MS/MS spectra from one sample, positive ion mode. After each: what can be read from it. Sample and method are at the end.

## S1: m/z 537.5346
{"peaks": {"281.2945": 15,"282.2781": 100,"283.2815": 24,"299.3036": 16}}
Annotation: Tentatively N-[2-(hexadecanoylamino)ethyl]hexadecanamide, CCCCCCCCCCCCCCCC(=O)NCCNC(=O)CCCCCCCCCCCCCCC or a related isomer (C34H68N2O2, [M+H]+). Likely class: Fatty Acyls. (p = 0.68). Elutes at 629 s.
Annotated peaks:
m/z 281.2945 C18H37N2+
m/z 282.2781 C18H36NO+
m/z 299.3036 C18H39N2O+
Chance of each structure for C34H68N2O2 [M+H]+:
N-[2-(hexadecanoylamino)ethyl]hexadecanamide, CCCCCCCCCCCCCCCC(=O)NCCNC(=O)CCCCCCCCCCCCCCC 68%
other 32%

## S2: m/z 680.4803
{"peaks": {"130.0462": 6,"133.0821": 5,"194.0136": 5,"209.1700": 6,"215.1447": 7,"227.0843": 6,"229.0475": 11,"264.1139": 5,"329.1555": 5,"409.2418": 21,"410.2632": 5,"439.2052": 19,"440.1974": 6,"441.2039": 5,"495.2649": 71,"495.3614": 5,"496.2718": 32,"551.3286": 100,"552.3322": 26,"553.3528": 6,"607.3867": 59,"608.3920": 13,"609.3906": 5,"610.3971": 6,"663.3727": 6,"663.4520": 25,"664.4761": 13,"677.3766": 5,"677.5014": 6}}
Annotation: Likely Tris(2,4-di-tert-butylphenyl)phosphate, CC(C)(C)c1ccc(OP(=O)(Oc2ccc(C(C)(C)C)cc2C(C)(C)C)Oc2ccc(C(C)(C)C)cc2C(C)(C)C)c(C(C)(C)C)c1 (C42H63O4P, [M+NH4]+). Likely class: Organic phosphoric acids and derivatives. (p = 0.77). Elutes at 613 s.
Annotated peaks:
m/z 227.0843 C18H11+
m/z 440.1974 C25H31NO4P+
m/z 495.2649 C30H40O4P+
m/z 496.2718 C30H41O4P+•
m/z 551.3286 C34H48O4P+
m/z 607.3867 C38H56O4P+ (loss of C4H11N)
m/z 610.3971 C37H57NO4P+ (loss of C5H10)
m/z 663.4520 C42H64O4P+ (loss of NH3)
Chance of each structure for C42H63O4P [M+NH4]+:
Tris(2,4-di-tert-butylphenyl)phosphate, CC(C)(C)c1ccc(OP(=O)(Oc2ccc(C(C)(C)C)cc2C(C)(C)C)Oc2ccc(C(C)(C)C)cc2C(C)(C)C)c(C(C)(C)C)c1 77%
other 23%

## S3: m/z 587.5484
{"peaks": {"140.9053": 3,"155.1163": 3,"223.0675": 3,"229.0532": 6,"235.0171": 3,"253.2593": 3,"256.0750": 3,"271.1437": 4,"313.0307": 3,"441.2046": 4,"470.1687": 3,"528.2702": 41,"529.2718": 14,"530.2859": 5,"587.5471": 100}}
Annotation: Tentative composition C36H72N2NaO2+. Another ion of the same compound would help confirm this. Elutes at 633 s.

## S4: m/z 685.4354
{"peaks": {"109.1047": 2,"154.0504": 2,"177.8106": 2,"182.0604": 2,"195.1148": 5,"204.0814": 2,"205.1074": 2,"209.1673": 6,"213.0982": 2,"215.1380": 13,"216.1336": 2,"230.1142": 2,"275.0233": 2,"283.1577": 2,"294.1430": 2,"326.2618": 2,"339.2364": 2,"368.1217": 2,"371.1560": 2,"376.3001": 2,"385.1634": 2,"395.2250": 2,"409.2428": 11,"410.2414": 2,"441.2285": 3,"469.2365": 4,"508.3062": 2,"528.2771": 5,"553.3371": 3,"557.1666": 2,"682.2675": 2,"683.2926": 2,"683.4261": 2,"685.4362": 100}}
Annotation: Ion formula C42H63NaO4P+; adduct and structure open. Another ion of the same compound would help confirm this. Elutes at 606 s.

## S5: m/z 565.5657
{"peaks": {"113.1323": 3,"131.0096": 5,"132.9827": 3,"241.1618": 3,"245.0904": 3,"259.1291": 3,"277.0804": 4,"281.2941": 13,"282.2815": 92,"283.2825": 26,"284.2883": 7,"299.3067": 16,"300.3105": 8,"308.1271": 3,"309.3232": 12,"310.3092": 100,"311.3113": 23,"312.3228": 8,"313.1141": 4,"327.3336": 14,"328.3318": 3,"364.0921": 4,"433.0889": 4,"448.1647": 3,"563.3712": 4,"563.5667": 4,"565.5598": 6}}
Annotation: Ion formula C36H73N2O2+; adduct and structure open. This scan alone may not settle the call. Elutes at 628 s.

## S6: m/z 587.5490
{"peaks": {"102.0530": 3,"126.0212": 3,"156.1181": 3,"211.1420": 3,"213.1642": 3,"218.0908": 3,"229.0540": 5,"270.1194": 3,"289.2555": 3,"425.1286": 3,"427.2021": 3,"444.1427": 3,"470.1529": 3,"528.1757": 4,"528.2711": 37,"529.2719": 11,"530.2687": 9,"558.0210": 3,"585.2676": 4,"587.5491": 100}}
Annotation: Ion formula C36H72N2NaO2+; adduct and structure open. Another ion of the same compound would help confirm this. Elutes at 602 s.

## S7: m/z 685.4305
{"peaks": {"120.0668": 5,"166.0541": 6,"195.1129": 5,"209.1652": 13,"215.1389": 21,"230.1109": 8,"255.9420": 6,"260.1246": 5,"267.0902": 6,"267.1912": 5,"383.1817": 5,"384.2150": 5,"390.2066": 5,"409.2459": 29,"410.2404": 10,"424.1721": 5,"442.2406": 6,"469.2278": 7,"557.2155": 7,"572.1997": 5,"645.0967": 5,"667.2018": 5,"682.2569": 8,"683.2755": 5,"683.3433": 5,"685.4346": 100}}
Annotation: Tentative composition C42H63NaO4P+. Another ion of the same compound would help confirm this. Elutes at 604 s.

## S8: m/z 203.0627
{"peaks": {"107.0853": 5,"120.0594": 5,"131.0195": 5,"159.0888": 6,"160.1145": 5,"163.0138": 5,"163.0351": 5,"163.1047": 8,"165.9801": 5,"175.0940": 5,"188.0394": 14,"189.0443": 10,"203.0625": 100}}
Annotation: Ion formula C11H11N2S+; adduct and structure open. This scan alone may not settle the call. Elutes at 637 s.

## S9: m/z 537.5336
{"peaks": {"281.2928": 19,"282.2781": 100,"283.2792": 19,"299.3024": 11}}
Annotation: Tentatively N-[2-(hexadecanoylamino)ethyl]hexadecanamide, CCCCCCCCCCCCCCCC(=O)NCCNC(=O)CCCCCCCCCCCCCCC or a related isomer (C34H68N2O2, [M+H]+). Likely class: Fatty Acyls. (p = 0.68). Elutes at 631 s.
Annotated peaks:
m/z 281.2928 C18H37N2+
m/z 282.2781 C18H36NO+
Chance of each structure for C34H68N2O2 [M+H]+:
N-[2-(hexadecanoylamino)ethyl]hexadecanamide, CCCCCCCCCCCCCCCC(=O)NCCNC(=O)CCCCCCCCCCCCCCC 68%
other 32%

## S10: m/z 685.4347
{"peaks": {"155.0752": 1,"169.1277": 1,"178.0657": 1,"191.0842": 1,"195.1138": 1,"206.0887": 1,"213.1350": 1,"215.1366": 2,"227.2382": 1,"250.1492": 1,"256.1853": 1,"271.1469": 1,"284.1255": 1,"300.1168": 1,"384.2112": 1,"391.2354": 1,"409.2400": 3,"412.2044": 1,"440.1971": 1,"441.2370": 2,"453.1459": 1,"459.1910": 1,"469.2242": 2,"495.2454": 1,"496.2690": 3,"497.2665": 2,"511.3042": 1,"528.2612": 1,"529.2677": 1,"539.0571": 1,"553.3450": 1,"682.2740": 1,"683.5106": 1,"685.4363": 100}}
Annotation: Tentative composition C42H63NaO4P+. Another ion of the same compound would help confirm this. Elutes at 611 s.

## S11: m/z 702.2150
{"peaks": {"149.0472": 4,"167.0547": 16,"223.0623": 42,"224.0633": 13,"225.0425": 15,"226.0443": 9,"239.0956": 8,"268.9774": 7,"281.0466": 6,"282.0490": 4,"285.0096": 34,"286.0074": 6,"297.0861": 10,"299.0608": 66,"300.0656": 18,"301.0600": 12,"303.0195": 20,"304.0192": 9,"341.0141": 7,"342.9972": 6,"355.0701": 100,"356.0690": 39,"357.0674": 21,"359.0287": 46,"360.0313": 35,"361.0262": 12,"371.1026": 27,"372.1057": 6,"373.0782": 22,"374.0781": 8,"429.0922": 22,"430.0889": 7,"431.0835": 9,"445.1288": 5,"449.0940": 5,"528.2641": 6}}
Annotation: Reads as siloxane background ion. (p = 0.95). Elutes at 635 s.

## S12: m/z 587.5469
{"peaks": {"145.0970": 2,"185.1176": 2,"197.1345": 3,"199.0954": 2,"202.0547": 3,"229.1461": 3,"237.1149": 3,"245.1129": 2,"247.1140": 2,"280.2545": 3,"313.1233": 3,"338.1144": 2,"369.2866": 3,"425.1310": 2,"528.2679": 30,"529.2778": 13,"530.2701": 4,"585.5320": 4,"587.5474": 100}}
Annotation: Ion formula C36H72N2NaO2+; adduct and structure open. Another ion of the same compound would help confirm this. Elutes at 600 s.

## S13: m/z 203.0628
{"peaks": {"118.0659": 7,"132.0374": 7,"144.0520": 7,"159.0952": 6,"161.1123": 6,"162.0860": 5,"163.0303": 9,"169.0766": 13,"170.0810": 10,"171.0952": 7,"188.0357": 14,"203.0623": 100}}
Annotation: Ion formula C11H11N2S+; adduct and structure open. This scan alone may not settle the call. Elutes at 605 s.

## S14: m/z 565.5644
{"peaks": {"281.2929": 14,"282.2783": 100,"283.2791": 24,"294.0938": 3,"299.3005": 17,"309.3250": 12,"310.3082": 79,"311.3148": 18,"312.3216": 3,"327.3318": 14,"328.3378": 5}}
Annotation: [M+H]+ of C36H72N2O2; probably N-[2-(hexadecanoylamino)ethyl]octadecanamide, CCCCCCCCCCCCCCCCCC(=O)NCCNC(=O)CCCCCCCCCCCCCCC or a near isomer. Likely class: Fatty Acyls. This scan alone may not settle the call. (p = 0.73). Elutes at 597 s.
Annotated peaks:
m/z 281.2929 C18H37N2+
m/z 282.2783 C18H36NO+
m/z 309.3250 C20H41N2+
m/z 310.3082 C20H40NO+
Chance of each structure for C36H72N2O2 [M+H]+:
N-[2-(hexadecanoylamino)ethyl]octadecanamide, CCCCCCCCCCCCCCCCCC(=O)NCCNC(=O)CCCCCCCCCCCCCCC 73%
other 27%

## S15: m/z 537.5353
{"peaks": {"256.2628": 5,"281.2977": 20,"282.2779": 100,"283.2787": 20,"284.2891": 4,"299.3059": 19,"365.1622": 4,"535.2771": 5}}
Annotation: Tentatively N-[2-(hexadecanoylamino)ethyl]hexadecanamide, CCCCCCCCCCCCCCCC(=O)NCCNC(=O)CCCCCCCCCCCCCCC or a related isomer (C34H68N2O2, [M+H]+). This scan alone may not settle the call. (p = 0.70). Elutes at 618 s.
Annotated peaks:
m/z 256.2628 C16H34NO+
m/z 282.2779 C18H36NO+
m/z 299.3059 C18H39N2O+
Chance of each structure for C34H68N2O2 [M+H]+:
N-[2-(hexadecanoylamino)ethyl]hexadecanamide, CCCCCCCCCCCCCCCC(=O)NCCNC(=O)CCCCCCCCCCCCCCC 70%
other 30%

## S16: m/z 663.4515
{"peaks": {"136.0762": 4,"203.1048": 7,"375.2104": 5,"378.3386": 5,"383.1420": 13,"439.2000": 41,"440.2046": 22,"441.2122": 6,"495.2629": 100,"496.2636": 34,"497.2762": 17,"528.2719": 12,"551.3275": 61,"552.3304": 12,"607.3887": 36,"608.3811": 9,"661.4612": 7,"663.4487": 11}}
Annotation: Likely Tris(2,4-di-tert-butylphenyl)phosphate, CC(C)(C)c1ccc(OP(=O)(Oc2ccc(C(C)(C)C)cc2C(C)(C)C)Oc2ccc(C(C)(C)C)cc2C(C)(C)C)c(C(C)(C)C)c1 (C42H63O4P, [M+H]+). Likely class: Organic phosphoric acids and derivatives. (p = 0.83). Elutes at 607 s.
Annotated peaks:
m/z 439.2000 C26H32O4P+
m/z 495.2629 C30H40O4P+
m/z 551.3275 C34H48O4P+
m/z 607.3887 C38H56O4P+ (loss of C4H8)
m/z 663.4487 precursor
Chance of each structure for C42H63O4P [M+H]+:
Tris(2,4-di-tert-butylphenyl)phosphate, CC(C)(C)c1ccc(OP(=O)(Oc2ccc(C(C)(C)C)cc2C(C)(C)C)Oc2ccc(C(C)(C)C)cc2C(C)(C)C)c(C(C)(C)C)c1 83%
other 17%

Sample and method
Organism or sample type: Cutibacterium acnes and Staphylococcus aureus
Acquired on: maXis
Study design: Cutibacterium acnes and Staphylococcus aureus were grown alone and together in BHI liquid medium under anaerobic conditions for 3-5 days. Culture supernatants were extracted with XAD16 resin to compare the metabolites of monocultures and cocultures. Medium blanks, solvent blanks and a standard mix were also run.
Sample: strain: KPA171202 and JE2; setting: anaerobic culture; material: culture supernatant XAD16 extract; treatment: coculture; method: C18 reversed phase, ESI positive, maXis Q-TOF; medium: BHI liquid medium
Dataset: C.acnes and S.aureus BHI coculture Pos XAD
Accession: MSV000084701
